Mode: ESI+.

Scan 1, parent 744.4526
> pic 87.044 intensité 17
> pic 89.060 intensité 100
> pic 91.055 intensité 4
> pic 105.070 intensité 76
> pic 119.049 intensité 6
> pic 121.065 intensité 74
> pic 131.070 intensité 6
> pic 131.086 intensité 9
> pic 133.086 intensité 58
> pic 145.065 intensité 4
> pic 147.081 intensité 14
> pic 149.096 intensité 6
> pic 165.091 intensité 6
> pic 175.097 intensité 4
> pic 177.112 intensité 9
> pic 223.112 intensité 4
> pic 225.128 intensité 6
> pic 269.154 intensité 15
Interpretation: Likely formula C38H62O13 ([M+NH4]+, ion C38H66NO13+). RT = 11.1 min.
Peaks: 269.154 = C18H21O2+ | 225.128 = C16H17O+ | 223.112 = C16H15O+ | 177.112 = C8H17O4+ | 175.097 = C8H15O4+ | 165.091 = C10H13O2+ | 149.096 = C10H13O+ | 147.081 = C10H11O+ | 133.086 = C6H13O3+ | 131.086 = C10H11+ | 131.070 = C6H11O3+ | 121.065 = C8H9O+ | 119.049 = C8H7O+ | 105.070 = C8H9+ | 89.060 = C4H9O2+ | 87.044 = C4H7O2+

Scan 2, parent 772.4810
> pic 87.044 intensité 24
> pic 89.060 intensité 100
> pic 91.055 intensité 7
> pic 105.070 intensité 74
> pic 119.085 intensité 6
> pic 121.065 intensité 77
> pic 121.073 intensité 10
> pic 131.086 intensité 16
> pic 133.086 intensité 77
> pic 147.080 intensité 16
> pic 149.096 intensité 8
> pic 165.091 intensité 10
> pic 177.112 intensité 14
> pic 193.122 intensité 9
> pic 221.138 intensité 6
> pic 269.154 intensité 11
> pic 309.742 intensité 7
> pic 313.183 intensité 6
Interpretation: Small ions: 133.086 C6H13O3+, 131.086 C10H11+, 121.065 C8H9O+, 119.085 C9H11+, 105.070 C8H9+, 91.055 C7H7+, 89.060 C4H9O2+, 87.044 C4H7O2+. Commonly read as 133.086 (polyethylene glycol unit), 89.060 (polyethylene glycol unit), though other structures fit. Formula: undetermined. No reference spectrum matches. RT = 11.2 min

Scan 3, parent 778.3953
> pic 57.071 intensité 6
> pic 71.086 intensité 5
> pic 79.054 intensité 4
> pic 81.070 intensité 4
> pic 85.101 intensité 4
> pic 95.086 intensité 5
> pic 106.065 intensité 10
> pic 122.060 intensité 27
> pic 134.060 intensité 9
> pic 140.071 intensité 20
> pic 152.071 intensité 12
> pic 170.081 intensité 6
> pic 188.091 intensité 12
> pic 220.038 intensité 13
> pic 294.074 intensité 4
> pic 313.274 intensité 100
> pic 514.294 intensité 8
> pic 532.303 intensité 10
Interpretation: Small ions: 170.081 C8H12NO3+, 152.071 C8H10NO2+, 140.071 C7H10NO2+, 122.060 C7H8NO+, 106.065 C7H8N+, 95.086 C7H11+, 57.071 C4H9+. Formula: undetermined. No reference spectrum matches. RT = 11.2 min

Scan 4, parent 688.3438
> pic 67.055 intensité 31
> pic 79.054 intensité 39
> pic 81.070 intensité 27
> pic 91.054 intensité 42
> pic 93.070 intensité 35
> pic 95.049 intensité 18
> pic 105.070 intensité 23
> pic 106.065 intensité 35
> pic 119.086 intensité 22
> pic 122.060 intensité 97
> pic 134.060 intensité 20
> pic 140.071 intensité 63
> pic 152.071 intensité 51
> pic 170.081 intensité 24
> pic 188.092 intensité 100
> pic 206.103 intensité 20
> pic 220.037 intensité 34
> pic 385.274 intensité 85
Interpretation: [M+H]+ of C33H54NO12P; a weak lead is CCC=CCC=CCC=CCC=CCC=CCC=CCCC(=O)OC(CO)COP(=O)(O)OCCNCC1(O)OCC(O)C(O)C1O or something close to it. RT = 11.3 min.
Possible structures for C33H54NO12P [M+H]+ (probability): CCC=CCC=CCC=CCC=CCC=CCC=CCCC(=O)OCC(O)COP(=O)(O)OCCNCC1(O)OCC(O)C(O)C1O (30%) | CCC=CCC=CCC=CCC=CCC=CCC=CCCC(=O)OC(CO)COP(=O)(O)OCCNCC1(O)OCC(O)C(O)C1O (29%) | something else (41%)
Peaks: 385.274 = C25H37O3+ | 220.037 = C7H11NO5P+ | 206.103 = C8H16NO5+ | 188.092 = C8H14NO4+ | 170.081 = C8H12NO3+ | 152.071 = C8H10NO2+ | 140.071 = C7H10NO2+ | 134.060 = C8H8NO+ | 122.060 = C7H8NO+ | 119.086 = C9H11+ | 106.065 = C7H8N+ | 105.070 = C8H9+ | 95.049 = C6H7O+ | 93.070 = C7H9+ | 91.054 = C7H7+ | 81.070 = C6H9+ | 79.054 = C6H7+ | 67.055 = C5H7+

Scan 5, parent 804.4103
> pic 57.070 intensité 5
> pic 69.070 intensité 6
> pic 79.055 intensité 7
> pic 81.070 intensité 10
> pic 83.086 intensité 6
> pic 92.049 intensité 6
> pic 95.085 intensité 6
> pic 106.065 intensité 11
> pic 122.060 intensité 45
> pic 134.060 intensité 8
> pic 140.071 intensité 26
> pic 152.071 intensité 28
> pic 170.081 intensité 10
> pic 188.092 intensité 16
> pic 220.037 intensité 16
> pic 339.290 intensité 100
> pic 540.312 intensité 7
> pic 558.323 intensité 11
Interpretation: Small ions: 152.071 C8H10NO2+, 140.071 C7H10NO2+, 122.060 C7H8NO+, 106.065 C7H8N+, 95.085 C7H11+, 92.049 C6H6N+, 83.086 C6H11+, 81.070 C6H9+, 79.055 C6H7+, 69.070 C5H9+, 57.070 C4H9+. Formula: undetermined. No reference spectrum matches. RT = 11.3 min

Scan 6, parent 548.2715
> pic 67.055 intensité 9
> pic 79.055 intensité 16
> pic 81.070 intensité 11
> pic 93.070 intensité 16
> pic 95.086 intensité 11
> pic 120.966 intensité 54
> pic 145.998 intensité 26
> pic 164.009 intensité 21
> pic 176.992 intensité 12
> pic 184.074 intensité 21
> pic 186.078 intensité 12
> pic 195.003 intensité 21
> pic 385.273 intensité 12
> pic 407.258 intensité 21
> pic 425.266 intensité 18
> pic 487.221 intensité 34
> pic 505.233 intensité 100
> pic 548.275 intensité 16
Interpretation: Small ions: 95.086 C7H11+, 93.070 C7H9+, 81.070 C6H9+, 79.055 C6H7+, 67.055 C5H7+. Formula: undetermined. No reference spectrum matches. RT = 11.4 min

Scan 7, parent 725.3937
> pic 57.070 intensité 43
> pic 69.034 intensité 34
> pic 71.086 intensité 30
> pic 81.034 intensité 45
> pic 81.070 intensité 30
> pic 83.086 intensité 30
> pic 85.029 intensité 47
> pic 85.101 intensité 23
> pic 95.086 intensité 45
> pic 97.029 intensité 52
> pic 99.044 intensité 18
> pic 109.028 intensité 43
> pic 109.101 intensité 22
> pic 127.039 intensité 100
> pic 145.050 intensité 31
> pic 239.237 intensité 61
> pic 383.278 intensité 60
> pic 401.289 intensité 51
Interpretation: Mass differences fit C12H20O10 to 401.289. Small ions: 127.039 C6H7O3+, 109.101 C8H13+, 109.028 C6H5O2+, 99.044 C5H7O2+, 97.029 C5H5O2+, 95.086 C7H11+, 85.101 C6H13+, 85.029 C4H5O2+, 83.086 C6H11+, 81.070 C6H9+, 81.034 C5H5O+, 71.086 C5H11+, 69.034 C4H5O+, 57.070 C4H9+. Formula: undetermined. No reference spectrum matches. RT = 11.4 min

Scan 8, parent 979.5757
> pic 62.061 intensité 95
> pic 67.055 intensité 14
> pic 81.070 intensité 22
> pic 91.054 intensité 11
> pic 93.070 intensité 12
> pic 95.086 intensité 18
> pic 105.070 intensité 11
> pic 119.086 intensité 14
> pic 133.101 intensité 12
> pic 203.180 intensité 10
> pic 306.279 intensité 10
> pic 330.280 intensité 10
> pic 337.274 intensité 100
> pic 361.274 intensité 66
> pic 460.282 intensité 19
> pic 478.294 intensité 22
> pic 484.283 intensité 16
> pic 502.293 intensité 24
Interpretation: Small ions: 133.101 C10H13+, 119.086 C9H11+, 105.070 C8H9+, 95.086 C7H11+, 93.070 C7H9+, 91.054 C7H7+, 81.070 C6H9+, 67.055 C5H7+, 62.061 C2H8NO+. Formula: undetermined. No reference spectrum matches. RT = 11.4 min

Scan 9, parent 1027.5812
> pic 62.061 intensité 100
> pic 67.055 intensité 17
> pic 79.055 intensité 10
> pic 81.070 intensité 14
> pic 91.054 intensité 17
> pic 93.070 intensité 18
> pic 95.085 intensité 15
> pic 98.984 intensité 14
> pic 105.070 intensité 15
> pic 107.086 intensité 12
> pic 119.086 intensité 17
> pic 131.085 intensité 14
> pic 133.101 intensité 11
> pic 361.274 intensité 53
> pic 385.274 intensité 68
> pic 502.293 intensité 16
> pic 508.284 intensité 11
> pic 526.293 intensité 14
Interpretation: Small ions: 133.101 C10H13+, 131.085 C10H11+, 119.086 C9H11+, 107.086 C8H11+, 105.070 C8H9+, 95.085 C7H11+, 93.070 C7H9+, 91.054 C7H7+, 81.070 C6H9+, 79.055 C6H7+, 67.055 C5H7+, 62.061 C2H8NO+. Commonly read as 91.054 (benzyl or tropylium), though other structures fit. Formula: undetermined. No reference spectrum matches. RT = 11.4 min

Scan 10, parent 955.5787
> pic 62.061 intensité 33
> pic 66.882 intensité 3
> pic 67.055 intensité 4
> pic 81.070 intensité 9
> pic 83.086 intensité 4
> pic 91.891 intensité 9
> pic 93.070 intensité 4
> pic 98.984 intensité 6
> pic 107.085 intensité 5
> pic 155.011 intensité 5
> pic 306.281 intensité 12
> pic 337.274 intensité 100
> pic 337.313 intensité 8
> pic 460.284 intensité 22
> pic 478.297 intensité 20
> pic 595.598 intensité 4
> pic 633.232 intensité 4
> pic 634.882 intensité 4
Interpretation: Tentative composition C46H89N2O14P2+. RT = 11.4 min.
Peaks: 478.297 = C30H40NO4+ | 337.274 = C21H37O3+ | 306.281 = C20H36NO+ | 155.011 = C3H8O5P+ | 107.085 = C8H11+ | 98.984 = H4O4P+ | 93.070 = C7H9+ | 81.070 = C6H9+ | 62.061 = C2H8NO+

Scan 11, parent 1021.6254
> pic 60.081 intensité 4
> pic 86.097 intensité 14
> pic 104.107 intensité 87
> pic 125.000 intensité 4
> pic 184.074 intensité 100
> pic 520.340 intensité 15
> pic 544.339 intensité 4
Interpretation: Small ions: 104.107 C5H14NO+, 86.097 C5H12N+. Commonly read as 104.107 (choline), though other structures fit. Formula: undetermined. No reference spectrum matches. RT = 11.4 min

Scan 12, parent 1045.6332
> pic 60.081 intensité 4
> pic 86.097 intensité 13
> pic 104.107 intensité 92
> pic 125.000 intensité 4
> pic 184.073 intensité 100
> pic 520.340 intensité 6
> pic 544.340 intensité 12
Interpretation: Small ions: 104.107 C5H14NO+, 86.097 C5H12N+. Commonly read as 104.107 (choline), though other structures fit. Formula: undetermined. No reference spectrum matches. RT = 11.5 min

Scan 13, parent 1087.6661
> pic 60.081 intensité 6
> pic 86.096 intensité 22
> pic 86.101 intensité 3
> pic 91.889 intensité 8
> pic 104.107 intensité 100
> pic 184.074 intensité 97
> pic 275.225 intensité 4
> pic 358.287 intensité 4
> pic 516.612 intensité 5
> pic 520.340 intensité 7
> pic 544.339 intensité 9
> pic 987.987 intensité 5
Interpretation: Tentative composition C56H101N2O14P2+. RT = 11.5 min.
Peaks: 184.074 = C5H15NO4P+ | 104.107 = C5H14NO+ | 86.096 = C5H12N+ | 60.081 = C3H10N+

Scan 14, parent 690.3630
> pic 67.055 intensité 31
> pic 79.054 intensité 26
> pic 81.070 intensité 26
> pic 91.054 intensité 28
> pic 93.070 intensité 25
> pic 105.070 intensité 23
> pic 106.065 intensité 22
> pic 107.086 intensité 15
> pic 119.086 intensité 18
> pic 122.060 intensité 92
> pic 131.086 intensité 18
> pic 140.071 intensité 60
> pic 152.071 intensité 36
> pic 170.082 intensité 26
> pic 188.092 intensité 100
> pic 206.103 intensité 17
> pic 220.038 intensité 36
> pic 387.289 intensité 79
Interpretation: Small ions: 170.082 C8H12NO3+, 152.071 C8H10NO2+, 140.071 C7H10NO2+, 131.086 C10H11+, 122.060 C7H8NO+, 119.086 C9H11+, 107.086 C8H11+, 106.065 C7H8N+, 105.070 C8H9+, 93.070 C7H9+, 91.054 C7H7+, 81.070 C6H9+, 79.054 C6H7+, 67.055 C5H7+. Commonly read as 91.054 (benzyl or tropylium), though other structures fit. Formula candidates: C40H52NO9+ 0.19. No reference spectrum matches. RT = 11.5 min

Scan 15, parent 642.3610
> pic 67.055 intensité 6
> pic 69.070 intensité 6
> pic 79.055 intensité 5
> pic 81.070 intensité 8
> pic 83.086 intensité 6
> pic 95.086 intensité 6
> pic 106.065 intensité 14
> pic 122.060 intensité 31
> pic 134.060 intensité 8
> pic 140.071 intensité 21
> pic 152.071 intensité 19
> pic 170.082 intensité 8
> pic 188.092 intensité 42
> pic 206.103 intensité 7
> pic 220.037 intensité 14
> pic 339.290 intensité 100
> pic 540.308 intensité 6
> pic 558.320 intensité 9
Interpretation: Small ions: 170.082 C8H12NO3+, 152.071 C8H10NO2+, 140.071 C7H10NO2+, 122.060 C7H8NO+, 106.065 C7H8N+, 95.086 C7H11+, 83.086 C6H11+, 81.070 C6H9+, 69.070 C5H9+, 67.055 C5H7+. Formula candidates: C29H57NO12P+ 0.23. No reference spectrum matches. RT = 11.5 min

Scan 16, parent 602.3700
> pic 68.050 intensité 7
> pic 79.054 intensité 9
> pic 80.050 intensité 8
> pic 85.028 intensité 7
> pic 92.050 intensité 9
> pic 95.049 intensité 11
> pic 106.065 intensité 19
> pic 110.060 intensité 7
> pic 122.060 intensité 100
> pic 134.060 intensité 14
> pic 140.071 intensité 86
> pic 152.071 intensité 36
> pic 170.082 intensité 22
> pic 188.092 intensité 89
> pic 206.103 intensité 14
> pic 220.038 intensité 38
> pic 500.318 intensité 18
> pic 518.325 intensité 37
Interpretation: Formula candidates: C34H52NO8+ 0.77. If C34H52NO8+: fragment formulas: 518.325 C33H44NO4+, 500.318 C33H42NO3+, 206.103 C8H16NO5+, 188.092 C8H14NO4+, 170.082 C8H12NO3+, 152.071 C8H10NO2+, 140.071 C7H10NO2+, 134.060 C8H8NO+, 122.060 C7H8NO+, 110.060 C6H8NO+, 106.065 C7H8N+, 95.049 C6H7O+, 92.050 C6H6N+, 85.028 C4H5O2+, 80.050 C5H6N+, 79.054 C6H7+, 68.050 C4H6N+. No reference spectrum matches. RT = 11.6 min

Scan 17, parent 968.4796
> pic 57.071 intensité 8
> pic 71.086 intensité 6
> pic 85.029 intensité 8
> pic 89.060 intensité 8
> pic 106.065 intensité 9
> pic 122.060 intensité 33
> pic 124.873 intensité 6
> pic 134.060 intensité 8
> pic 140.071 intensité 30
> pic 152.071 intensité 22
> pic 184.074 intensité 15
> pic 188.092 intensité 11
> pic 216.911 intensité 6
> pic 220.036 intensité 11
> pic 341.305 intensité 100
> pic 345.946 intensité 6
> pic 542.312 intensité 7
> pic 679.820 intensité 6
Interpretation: Small ions: 152.071 C8H10NO2+, 140.071 C7H10NO2+, 122.060 C7H8NO+, 106.065 C7H8N+, 89.060 C4H9O2+, 85.029 C4H5O2+, 71.086 C5H11+, 57.071 C4H9+. Formula: undetermined. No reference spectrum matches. RT = 11.6 min

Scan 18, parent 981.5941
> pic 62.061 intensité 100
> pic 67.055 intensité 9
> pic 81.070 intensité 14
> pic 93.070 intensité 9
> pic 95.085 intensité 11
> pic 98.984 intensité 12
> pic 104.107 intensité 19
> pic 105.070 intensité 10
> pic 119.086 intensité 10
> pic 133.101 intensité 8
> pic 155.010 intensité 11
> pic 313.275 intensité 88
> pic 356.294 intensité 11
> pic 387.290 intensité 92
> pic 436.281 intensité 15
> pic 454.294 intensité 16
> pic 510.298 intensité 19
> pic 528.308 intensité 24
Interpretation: Tentatively the lipid LPE 18:1 (C23H46NO7P, [2M+Na]+). This ion alone may not settle the call. RT = 11.6 min.
Peaks: 436.281 = C19H44NNaO6P+ | 133.101 = C10H13+ | 119.086 = C9H11+ | 105.070 = C8H9+ | 104.107 = C5H14NO+ | 95.085 = C7H11+ | 93.070 = C7H9+ | 81.070 = C6H9+ | 67.055 = C5H7+ | 62.061 = C2H8NO+

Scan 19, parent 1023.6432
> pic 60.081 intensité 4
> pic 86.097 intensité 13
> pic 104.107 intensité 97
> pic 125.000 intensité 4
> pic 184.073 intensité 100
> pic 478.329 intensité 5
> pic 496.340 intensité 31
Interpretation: Small ions: 104.107 C5H14NO+, 86.097 C5H12N+. Commonly read as 104.107 (choline), though other structures fit. Formula: undetermined. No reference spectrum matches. RT = 11.7 min

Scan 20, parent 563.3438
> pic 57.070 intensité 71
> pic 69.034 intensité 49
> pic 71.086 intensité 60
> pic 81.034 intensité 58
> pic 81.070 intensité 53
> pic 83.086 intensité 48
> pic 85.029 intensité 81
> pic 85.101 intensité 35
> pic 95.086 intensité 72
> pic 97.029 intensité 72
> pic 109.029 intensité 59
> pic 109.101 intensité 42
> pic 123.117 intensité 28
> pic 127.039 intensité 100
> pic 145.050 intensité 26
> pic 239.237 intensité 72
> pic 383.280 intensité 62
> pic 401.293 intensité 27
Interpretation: [M+H-H2O]+ of C28H52O12; a weak lead is alpha,alpha'-Trehalose 6-palmitate, CCCCCCCCCCCCCCCC(=O)OCC1OC(OC2OC(CO)C(O)C(O)C2O)C(O)C(O)C1O or something close to it. A better scan would help confirm this. RT = 11.7 min.
Possible structures for C28H52O12 [M+H-H2O]+ (probability): alpha,alpha'-Trehalose 6-palmitate, CCCCCCCCCCCCCCCC(=O)OCC1OC(OC2OC(CO)C(O)C(O)C2O)C(O)C(O)C1O (7%) | CCCCCCCCCCCCCCCC(=O)OCC1OC(OC2C(CO)OC(O)C(O)C2O)C(O)C(O)C1O (3%) | CCCCCCCCCCCCCCCC(=O)OC1C(OC2C(CO)OC(O)C(O)C2O)OC(CO)C(O)C1O (3%) | CCCCCCCCCCCCCCCC(=O)OC1C(CO)OC(OC2C(CO)OC(O)C(O)C2O)C(O)C1O (3%) | something else (84%)
Peaks: 383.280 = C22H39O5+ | 239.237 = C16H31O+ | 145.050 = C6H9O4+ | 127.039 = C6H7O3+ | 123.117 = C9H15+ | 109.101 = C8H13+ | 109.029 = C6H5O2+ | 97.029 = C5H5O2+ | 95.086 = C7H11+ | 85.101 = C6H13+ | 85.029 = C4H5O2+ | 83.086 = C6H11+ | 81.070 = C6H9+ | 81.034 = C5H5O+ | 71.086 = C5H11+ | 69.034 = C4H5O+ | 57.070 = C4H9+

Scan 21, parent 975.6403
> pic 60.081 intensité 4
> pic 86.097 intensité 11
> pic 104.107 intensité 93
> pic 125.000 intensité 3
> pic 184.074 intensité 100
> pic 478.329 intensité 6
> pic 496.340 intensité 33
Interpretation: Small ions: 104.107 C5H14NO+, 86.097 C5H12N+. Commonly read as 104.107 (choline), though other structures fit. Formula: undetermined. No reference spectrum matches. RT = 11.7 min

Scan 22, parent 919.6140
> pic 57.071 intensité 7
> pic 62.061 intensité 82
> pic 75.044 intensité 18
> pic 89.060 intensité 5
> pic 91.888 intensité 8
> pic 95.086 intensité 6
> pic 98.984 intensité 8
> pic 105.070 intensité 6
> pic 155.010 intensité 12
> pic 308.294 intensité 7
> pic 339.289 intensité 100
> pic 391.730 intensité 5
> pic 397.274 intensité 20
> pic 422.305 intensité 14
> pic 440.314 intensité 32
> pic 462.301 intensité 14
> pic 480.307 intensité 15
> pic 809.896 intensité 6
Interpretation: Small ions: 105.070 C8H9+, 95.086 C7H11+, 89.060 C4H9O2+, 75.044 C3H7O2+, 62.061 C2H8NO+, 57.071 C4H9+. Formula: undetermined. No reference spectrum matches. RT = 11.8 min

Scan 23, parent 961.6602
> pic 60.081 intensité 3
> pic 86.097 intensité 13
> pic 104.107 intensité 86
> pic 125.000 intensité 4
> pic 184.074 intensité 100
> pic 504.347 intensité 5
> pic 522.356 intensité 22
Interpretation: Small ions: 104.107 C5H14NO+, 86.097 C5H12N+. Commonly read as 104.107 (choline), though other structures fit. Formula: undetermined. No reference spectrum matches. RT = 11.8 min

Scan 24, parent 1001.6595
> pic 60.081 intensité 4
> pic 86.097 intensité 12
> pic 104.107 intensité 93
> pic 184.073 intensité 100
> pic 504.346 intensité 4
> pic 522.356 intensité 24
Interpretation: Small ions: 104.107 C5H14NO+, 86.097 C5H12N+. Commonly read as 104.107 (choline), though other structures fit. Formula: undetermined. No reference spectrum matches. RT = 11.8 min

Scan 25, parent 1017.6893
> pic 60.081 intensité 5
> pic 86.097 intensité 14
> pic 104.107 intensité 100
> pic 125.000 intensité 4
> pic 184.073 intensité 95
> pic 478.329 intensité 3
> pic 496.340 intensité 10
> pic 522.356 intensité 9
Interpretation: Small ions: 104.107 C5H14NO+, 86.097 C5H12N+. Commonly read as 104.107 (choline), though other structures fit. Formula: undetermined. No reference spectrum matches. RT = 11.8 min

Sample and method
Species: Bacteroides thetaiotaomicron
Instrument: Q Exactive
Strain: VPI-5482
Time: 0 h
Extract: C18 SPE, methanol-water (1:1)
Method: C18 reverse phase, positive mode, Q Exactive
Medium: PSB
Treatment: Mayonnaise extract
Title: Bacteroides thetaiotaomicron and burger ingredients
